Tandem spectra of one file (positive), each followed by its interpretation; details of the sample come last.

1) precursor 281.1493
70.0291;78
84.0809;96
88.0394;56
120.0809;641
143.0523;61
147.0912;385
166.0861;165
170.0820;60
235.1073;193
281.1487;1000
Ion formula probably C14H21N2O4+. Confidence 0.69. RT = 1.3 min.
Peaks:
- 281.1487 C14H21N2O4+ (precursor)
- 235.1073 C12H15N2O3+ loss of C2H6O
- 170.0820 C8H12NO3+ loss of C6H9NO
- 166.0861 C9H12NO2+ loss of C5H9NO2
- 147.0912 C9H11N2+ loss of C5H10O4
- 120.0809 C8H10N+ loss of C6H11NO4
- 88.0394 C3H6NO2+ loss of C11H15NO2
- 84.0809 C5H10N+ loss of C9H11NO4
- 70.0291 C3H4NO+

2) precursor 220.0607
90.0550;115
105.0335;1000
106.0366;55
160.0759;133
Tentatively Benzoyl-aspartic acid, O=C(O)CC(NC(=O)c1ccccc1)C(=O)O (C11H11NO5, [M+H-H2O]+). Confidence 0.64. RT = 1.0 min.
Peaks:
- 105.0335 C7H5O+ loss of C4H5NO3
Candidates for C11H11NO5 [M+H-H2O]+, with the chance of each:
- Benzoyl-aspartic acid, O=C(O)CC(NC(=O)c1ccccc1)C(=O)O 0.64
- something else 0.36

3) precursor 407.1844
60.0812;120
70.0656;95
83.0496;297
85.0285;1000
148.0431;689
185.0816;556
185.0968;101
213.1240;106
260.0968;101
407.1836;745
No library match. Tentative formulas, best first: C17H31N2O7S+ (83% of fragment height); C19H28N4O4P+ (90% of fragment height). By mass alone: 85.0285 C4H5O2+, 83.0496 C5H7O+, 70.0656 C4H8N+, 60.0812 C3H10N+. RT = 1.2 min

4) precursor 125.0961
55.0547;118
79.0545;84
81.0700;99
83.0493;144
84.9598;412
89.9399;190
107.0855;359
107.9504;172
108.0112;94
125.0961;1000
Composition C8H13O+; not identified further. Confidence 0.97. RT = 1.2 min.
Peaks:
- 125.0961 C8H13O+ (precursor)
- 107.0855 C8H11+ loss of H2O
- 83.0493 C5H7O+ loss of C3H6
- 81.0700 C6H9+ loss of C2H4O
- 79.0545 C6H7+ loss of C2H6O
- 55.0547 C4H7+ loss of C4H6O

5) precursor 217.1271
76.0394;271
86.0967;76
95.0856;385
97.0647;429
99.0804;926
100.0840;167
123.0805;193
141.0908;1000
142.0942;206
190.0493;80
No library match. Formula: undetermined. By mass alone: 99.0804 C6H11O+, 97.0647 C6H9O+, 95.0856 C7H11+, 76.0394 C2H6NO2+. RT = 1.2 min

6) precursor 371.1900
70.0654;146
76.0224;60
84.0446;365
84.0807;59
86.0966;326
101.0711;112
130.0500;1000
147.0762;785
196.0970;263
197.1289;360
Likely formula C16H26N4O6 ([M+H]+, ion C16H27N4O6+). Likely class: Carboxylic acids and derivatives. Confidence 0.79. RT = 1.1 min.
Peaks:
- 197.1289 C10H17N2O2+ loss of C6H10N2O4
- 196.0970 C10H14NO3+ loss of C6H13N3O3
- 147.0762 C5H11N2O3+
- 130.0500 C5H8NO3+
- 101.0711 C4H9N2O+
- 86.0966 C5H12N+
- 84.0807 C5H10N+
- 84.0446 C4H6NO+
- 70.0654 C4H8N+
Candidates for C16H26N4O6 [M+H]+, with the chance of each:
- CC(C)CC(NC(=O)C1CCC(=O)N1)C(=O)NC(CCC(N)=O)C(=O)O (in silico) 0.07
- CCC(C)C(NC(=O)C1CCC(=O)N1)C(=O)NC(CCC(N)=O)C(=O)O (in silico) 0.05
- something else 0.88

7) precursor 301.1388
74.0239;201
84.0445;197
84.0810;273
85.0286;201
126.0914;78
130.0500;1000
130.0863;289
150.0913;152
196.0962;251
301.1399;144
Likely formula C13H20N2O6 ([M+H]+, ion C13H21N2O6+). Likely class: Carboxylic acids and derivatives. Confidence 0.73. RT = 1.0 min.
Peaks:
- 301.1399 C13H21N2O6+ (precursor)
- 196.0962 C10H14NO3+ loss of C3H7NO3
- 150.0913 C9H12NO+ loss of C4H9NO5
- 130.0863 C6H12NO2+ loss of C7H9NO4
- 130.0500 C5H8NO3+ loss of C8H13NO3
- 126.0914 C7H12NO+ loss of C6H9NO5
- 85.0286 C4H5O2+
- 84.0810 C5H10N+
- 84.0445 C4H6NO+
- 74.0239 C2H4NO2+

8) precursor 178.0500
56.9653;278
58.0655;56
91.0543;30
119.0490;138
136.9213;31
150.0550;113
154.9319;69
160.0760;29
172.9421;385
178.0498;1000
Ion formula probably C9H8NO3+. The call may need more than this one scan. RT = 1.0 min

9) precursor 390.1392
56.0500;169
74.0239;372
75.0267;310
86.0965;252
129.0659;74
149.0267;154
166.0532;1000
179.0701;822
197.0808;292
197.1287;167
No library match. Formula: undetermined. By mass alone: 129.0659 C5H9N2O2+, 86.0965 C5H12N+, 74.0239 C2H4NO2+, 56.0500 C3H6N+. RT = 1.2 min

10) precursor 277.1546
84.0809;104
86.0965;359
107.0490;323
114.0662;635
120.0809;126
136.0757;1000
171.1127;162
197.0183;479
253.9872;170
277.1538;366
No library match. Formula: undetermined. By mass alone: 136.0757 C8H10NO+, 120.0809 C8H10N+, 114.0662 C4H8N3O+, 107.0490 C7H7O+, 86.0965 C5H12N+, 84.0809 C5H10N+. RT = 1.1 min

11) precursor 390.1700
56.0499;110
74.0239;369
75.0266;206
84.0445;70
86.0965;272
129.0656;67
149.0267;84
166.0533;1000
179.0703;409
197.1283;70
Likely formula C16H27N3O6S ([M+H]+, ion C16H28N3O6S+). Likely class: Polypeptides. Confidence 0.70. RT = 1.2 min.
Peaks:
- 197.1283 C10H17N2O2+ loss of C6H11NO4S
- 179.0703 C10H11O3+
- 166.0533 C5H12NO3S+
- 149.0267 C5H9O3S+
- 129.0656 C5H9N2O2+
- 86.0965 C5H12N+
- 84.0445 C4H6NO+
- 75.0266 C3H7S+
- 74.0239 C2H4NO2+
- 56.0499 C3H6N+
Candidates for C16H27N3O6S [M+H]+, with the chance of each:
- CCC(C)C(NC(=O)C1CCC(=O)N1)C(=O)NC(CCS(C)=O)C(=O)O (in silico) 0.11
- CC(C)CC(NC(=O)C1CCC(=O)N1)C(=O)NC(CCS(C)=O)C(=O)O (in silico) 0.03
- something else 0.86

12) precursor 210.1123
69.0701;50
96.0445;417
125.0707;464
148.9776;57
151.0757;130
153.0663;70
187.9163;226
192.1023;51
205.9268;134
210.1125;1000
Likely formula C11H15NO3 ([M+H]+, ion C11H16NO3+). RT = 1.3 min

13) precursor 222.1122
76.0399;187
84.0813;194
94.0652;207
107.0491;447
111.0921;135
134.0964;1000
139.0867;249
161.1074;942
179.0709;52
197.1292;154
Ion formula probably C12H16NO3+. Confidence 0.71. RT = 1.2 min.
Peaks:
- 179.0709 C10H11O3+ loss of C2H5N
- 134.0964 C9H12N+ loss of C3H4O3
- 107.0491 C7H7O+ loss of C5H9NO2
- 94.0652 C6H8N+ loss of C6H8O3
- 84.0813 C5H10N+ loss of C7H6O3
- 76.0399 C2H6NO2+ loss of C10H10O

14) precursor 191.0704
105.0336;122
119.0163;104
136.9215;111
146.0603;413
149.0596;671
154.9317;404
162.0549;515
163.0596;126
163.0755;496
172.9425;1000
Ion formula probably C11H11O3+. Much of the strong signal is not assigned to this ion. RT = 1.1 min

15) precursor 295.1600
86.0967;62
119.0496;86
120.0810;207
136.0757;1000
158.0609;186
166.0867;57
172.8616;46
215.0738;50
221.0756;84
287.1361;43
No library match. Formula: undetermined. By mass alone: 136.0757 C8H10NO+, 120.0810 C8H10N+, 86.0967 C5H12N+. RT = 1.3 min

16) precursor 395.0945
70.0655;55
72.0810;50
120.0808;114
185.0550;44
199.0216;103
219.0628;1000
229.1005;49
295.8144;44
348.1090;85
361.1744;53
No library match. Formula: undetermined. Precursor loses C6H8O6 to 219.0628. By mass alone: 120.0808 C8H10N+, 72.0810 C4H10N+, 70.0655 C4H8N+. RT = 1.2 min

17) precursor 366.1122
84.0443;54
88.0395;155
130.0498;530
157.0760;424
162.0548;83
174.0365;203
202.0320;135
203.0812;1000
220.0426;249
Ion formula probably C16H20N3O5S+. Confidence 0.66. RT = 1.3 min.
Peaks:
- 220.0426 C11H10NO2S+ loss of C5H10N2O3
- 203.0812 C11H11N2O2+ loss of C5H9NO3S
- 202.0320 C11H8NOS+ loss of C5H12N2O4
- 174.0365 C10H8NS+ loss of C6H12N2O5
- 162.0548 C9H8NO2+
- 157.0760 C10H9N2+
- 130.0498 C5H8NO3+
- 88.0395 C3H6NO2+
- 84.0443 C4H6NO+
Candidates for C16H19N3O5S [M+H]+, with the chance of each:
- CC(=O)NC(CSC(c1c[nH]c2ccccc12)C(N)C(=O)O)C(=O)O (in silico) 0.17
- something else 0.83

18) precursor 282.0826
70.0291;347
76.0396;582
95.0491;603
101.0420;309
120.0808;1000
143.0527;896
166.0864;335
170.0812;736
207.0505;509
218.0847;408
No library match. Tentative formulas, best first: C10H20NO4S2+ (91% of fragment height). Top candidate: [M+H]+ of C10H19NO4S2. Under C10H20NO4S2+: main product ions: 218.0847 C9H16NO3S+, 207.0505 C8H15O2S2+, 170.0812 C8H12NO3+, 166.0864 C9H12NO2+, 143.0527 C7H11OS+, 120.0808 C8H10N+, 101.0420 C5H9S+, 95.0491 C6H7O+, 76.0396 C2H6NO2+, 70.0291 C3H4NO+. Precursor loses C2H5NO2 to 207.0505. RT = 1.1 min

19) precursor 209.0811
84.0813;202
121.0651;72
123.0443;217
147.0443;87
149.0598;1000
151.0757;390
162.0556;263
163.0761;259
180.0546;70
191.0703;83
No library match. Formula: undetermined. Precursor loses CH2O2 to 163.0761, C2H4O2 to 149.0598. By mass alone: 151.0757 C9H11O2+, 123.0443 C7H7O2+, 121.0651 C8H9O+. RT = 1.0 min

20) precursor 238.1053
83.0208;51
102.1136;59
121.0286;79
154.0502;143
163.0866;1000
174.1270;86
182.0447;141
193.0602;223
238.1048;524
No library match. Formula: undetermined. RT = 1.2 min

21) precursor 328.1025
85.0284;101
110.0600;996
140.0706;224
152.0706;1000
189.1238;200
[M+H]+ of C14H17NO8; a weak lead is CC(=O)Nc1ccccc1OC1OC(C(=O)O)C(O)C(O)C1O or something close to it. Likely class: Organooxygen compounds. Confidence 0.53. RT = 1.2 min.
Peaks:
- 152.0706 C8H10NO2+ loss of C6H8O6
- 140.0706 C7H10NO2+ loss of C7H8O6
- 110.0600 C6H8NO+
- 85.0284 C4H5O2+
Candidates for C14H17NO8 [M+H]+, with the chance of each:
- CC(=O)Nc1ccccc1OC1OC(C(=O)O)C(O)C(O)C1O 0.53
- Acetaminophen glucuronide, CC(=O)Nc1ccc(OC2OC(C(=O)O)C(O)C(O)C2O)cc1 0.11
- CC(=O)Nc1ccc(OC(=O)C2OC(O)C(O)C(O)C2O)cc1 0.04
- something else 0.32

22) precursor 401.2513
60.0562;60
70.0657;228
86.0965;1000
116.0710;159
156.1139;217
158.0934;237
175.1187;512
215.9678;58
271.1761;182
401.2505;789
Ion formula probably C17H33N6O5+. Confidence 0.57. RT = 1.0 min.
Peaks:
- 401.2505 C17H33N6O5+ (precursor)
- 271.1761 C12H23N4O3+ loss of C5H10N2O2
- 175.1187 C6H15N4O2+
- 156.1139 C7H14N3O+
- 116.0710 C5H10NO2+
- 86.0965 C5H12N+
- 70.0657 C4H8N+

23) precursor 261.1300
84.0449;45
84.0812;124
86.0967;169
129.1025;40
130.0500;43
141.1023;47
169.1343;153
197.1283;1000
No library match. Formula: undetermined. RT = 1.2 min

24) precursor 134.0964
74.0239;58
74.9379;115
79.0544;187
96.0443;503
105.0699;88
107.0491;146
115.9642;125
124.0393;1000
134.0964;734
Ion formula probably C9H12N+. Much of the strong signal is not assigned to this ion. RT = 1.2 min

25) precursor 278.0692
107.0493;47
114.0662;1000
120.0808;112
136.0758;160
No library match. Formula: undetermined. By mass alone: 136.0758 C8H10NO+, 120.0808 C8H10N+, 114.0662 C4H8N3O+. RT = 1.1 min

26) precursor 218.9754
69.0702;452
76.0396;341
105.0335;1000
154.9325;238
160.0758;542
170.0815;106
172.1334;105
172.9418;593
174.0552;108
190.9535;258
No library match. Formula: undetermined. RT = 1.1 min

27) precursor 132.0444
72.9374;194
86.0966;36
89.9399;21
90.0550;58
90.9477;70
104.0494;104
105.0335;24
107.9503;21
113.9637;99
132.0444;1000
Ion formula probably C8H6NO+. The call may need more than this one scan. RT = 1.1 min

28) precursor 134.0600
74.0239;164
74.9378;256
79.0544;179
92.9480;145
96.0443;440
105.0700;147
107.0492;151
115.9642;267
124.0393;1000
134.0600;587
Ion formula probably C8H8NO+. Much of the strong signal is not assigned to this ion. RT = 1.3 min

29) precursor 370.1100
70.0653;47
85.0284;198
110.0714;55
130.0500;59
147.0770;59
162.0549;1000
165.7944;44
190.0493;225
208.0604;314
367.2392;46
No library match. Formula: undetermined. By mass alone: 130.0500 C5H8NO3+, 110.0714 C5H8N3+, 85.0284 C4H5O2+. RT = 1.2 min

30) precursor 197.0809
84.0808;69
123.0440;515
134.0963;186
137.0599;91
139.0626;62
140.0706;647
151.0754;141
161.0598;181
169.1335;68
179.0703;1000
Likely formula C10H12O4 ([M+H]+, ion C10H13O4+). Confidence 0.83. RT = 1.2 min.
Peaks:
- 179.0703 C10H11O3+ loss of H2O
- 161.0598 C10H9O2+ loss of 2 H2O
- 151.0754 C9H11O2+ loss of CH2O2
- 137.0599 C8H9O2+ loss of C2H4O2
- 123.0440 C7H7O2+ loss of C3H6O2

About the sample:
Sample origin: Mus musculus
Mass spectrometer: Q Exactive
Sample: sex: female; extract: methanol-water (1:1); method: C18 reverse phase, positive ESI, Q Exactive; material: kidney
Study: ABX 3D Mouse Plates 17-21
MassIVE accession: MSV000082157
